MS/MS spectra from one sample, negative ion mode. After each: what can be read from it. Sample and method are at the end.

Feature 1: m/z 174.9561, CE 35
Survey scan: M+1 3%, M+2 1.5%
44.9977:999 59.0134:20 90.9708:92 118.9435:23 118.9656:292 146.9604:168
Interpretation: Likely inorganic or metal-containing ion. It comes off at 7.2 min.

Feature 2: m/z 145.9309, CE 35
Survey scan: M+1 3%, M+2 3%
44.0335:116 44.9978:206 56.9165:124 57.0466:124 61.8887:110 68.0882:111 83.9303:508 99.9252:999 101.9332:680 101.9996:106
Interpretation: Likely inorganic or metal-containing ion. It comes off at 7.2 min.

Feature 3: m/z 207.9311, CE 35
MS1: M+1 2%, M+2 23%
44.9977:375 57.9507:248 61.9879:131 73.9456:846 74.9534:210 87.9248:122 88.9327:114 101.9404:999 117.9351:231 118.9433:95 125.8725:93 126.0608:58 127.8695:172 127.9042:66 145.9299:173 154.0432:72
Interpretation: Likely inorganic or metal-containing ion. It comes off at 7.2 min.

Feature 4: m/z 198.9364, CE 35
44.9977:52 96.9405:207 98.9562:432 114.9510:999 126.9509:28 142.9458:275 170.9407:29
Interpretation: Likely inorganic or metal-containing ion. It comes off at 7.2 min.

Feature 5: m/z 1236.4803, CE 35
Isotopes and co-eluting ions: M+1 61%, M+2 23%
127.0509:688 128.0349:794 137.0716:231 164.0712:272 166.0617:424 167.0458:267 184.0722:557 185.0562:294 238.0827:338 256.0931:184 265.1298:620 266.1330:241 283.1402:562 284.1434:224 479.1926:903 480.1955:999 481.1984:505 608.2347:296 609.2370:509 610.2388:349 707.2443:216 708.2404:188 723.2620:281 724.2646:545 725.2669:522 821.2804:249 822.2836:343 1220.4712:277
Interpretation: No confident match or formula. It comes off at 7.2 min.

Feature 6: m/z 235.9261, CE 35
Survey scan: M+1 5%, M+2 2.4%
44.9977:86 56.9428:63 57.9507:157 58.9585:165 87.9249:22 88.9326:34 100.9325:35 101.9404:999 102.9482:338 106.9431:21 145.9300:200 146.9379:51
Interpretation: Likely inorganic or metal-containing ion. It comes off at 7.2 min.

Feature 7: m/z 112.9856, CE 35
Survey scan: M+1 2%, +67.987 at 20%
44.9977:674 68.9953:999[CF3- loss of CO2]
Interpretation: [M-H]- of C2HF3O2, probably Trifluoroacetic acid, O=C(O)C(F)(F)F. Class: Carboxylic acids and derivatives. It comes off at 7.3 min.
Possible structures for C2HF3O2 [M-H]- (probability): Trifluoroacetic acid, O=C(O)C(F)(F)F, p=81%; other, p=19%

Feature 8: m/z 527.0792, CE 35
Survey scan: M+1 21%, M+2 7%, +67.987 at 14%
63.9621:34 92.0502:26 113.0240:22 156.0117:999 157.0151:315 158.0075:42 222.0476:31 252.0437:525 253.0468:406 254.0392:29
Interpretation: Unknown. It comes off at 7.3 min.

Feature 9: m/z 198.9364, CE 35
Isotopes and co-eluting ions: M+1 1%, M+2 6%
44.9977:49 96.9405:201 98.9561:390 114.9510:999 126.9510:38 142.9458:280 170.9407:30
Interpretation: Likely inorganic or metal-containing ion. It comes off at 7.3 min.

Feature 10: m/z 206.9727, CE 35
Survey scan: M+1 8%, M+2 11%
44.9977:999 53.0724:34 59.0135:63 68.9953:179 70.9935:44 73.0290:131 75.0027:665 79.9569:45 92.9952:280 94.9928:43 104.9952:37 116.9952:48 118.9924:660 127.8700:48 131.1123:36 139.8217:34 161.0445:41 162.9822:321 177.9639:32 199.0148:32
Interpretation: Mass differences fit CO2 to 162.9822. It comes off at 7.3 min.

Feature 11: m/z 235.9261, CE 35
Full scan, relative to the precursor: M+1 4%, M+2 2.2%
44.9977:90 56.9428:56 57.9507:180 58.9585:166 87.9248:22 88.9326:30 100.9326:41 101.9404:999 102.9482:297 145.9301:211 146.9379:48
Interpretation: Likely inorganic or metal-containing ion. It comes off at 7.3 min.

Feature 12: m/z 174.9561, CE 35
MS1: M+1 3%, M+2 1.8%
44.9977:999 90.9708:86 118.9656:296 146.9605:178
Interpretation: Likely inorganic or metal-containing ion. It comes off at 7.3 min.

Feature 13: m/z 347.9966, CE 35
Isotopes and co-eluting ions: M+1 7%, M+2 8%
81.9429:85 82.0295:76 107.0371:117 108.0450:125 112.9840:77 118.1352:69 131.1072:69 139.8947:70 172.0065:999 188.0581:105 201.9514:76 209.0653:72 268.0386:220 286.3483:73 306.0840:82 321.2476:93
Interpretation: Tentative formulas, best first: C10H10N3O7S2- 0.83. The first would be C10H11N3O7S2 as [M-H]-. Assuming C10H10N3O7S2-: peaks explained: 268.0386 C10H10N3O4S-, 172.0065 C6H6NO3S-, 108.0450 C6H6NO-, 82.0295 C4H4NO-. Mass differences fit SO3 to 268.0386. It comes off at 7.3 min.

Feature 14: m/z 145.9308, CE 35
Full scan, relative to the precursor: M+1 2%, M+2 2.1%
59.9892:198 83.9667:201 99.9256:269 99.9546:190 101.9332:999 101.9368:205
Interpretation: Likely inorganic or metal-containing ion. It comes off at 7.3 min.

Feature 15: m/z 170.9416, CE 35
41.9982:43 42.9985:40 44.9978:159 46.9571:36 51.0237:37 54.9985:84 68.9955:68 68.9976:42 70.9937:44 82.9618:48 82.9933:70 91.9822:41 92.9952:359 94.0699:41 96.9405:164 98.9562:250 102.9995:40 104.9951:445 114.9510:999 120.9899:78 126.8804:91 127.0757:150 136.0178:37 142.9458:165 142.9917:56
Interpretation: Unassigned. The spectrum may be mixed. It comes off at 7.3 min.

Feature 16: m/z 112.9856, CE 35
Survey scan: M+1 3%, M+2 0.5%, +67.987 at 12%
44.9977:589 68.9953:999[CF3- loss of CO2]
Interpretation: [M-H]- of C2HF3O2, probably Trifluoroacetic acid, O=C(O)C(F)(F)F. Class: Carboxylic acids and derivatives. It comes off at 7.3 min.
Possible structures for C2HF3O2 [M-H]- (probability): Trifluoroacetic acid, O=C(O)C(F)(F)F, p=81%; other, p=19%

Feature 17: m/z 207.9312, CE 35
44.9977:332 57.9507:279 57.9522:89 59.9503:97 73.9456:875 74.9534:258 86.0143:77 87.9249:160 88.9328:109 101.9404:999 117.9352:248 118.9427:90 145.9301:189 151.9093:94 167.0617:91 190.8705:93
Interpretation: Likely inorganic or metal-containing ion. It comes off at 7.3 min.

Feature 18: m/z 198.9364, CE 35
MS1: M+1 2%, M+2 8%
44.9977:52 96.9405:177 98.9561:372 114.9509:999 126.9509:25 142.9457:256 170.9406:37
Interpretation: Likely inorganic or metal-containing ion. It comes off at 7.3 min.

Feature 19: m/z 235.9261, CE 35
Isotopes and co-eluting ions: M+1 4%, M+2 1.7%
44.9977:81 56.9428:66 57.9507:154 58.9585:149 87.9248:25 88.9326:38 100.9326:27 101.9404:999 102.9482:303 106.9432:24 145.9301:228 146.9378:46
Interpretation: Likely inorganic or metal-containing ion. It comes off at 7.3 min.

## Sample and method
Organism: Homo sapiens
Instrument: Thermo Orbitrap Fusion Lumos Tribrid
Study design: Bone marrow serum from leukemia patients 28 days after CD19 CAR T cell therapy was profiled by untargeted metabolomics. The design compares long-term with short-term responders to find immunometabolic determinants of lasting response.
This injection: treatment: CD19 CAR T cell therapy; clinical group: leukemia, short-term responder to CD19 CAR T therapy; material: bone marrow serum; time: day 28 after CAR T infusion; method: reversed-phase negative
Data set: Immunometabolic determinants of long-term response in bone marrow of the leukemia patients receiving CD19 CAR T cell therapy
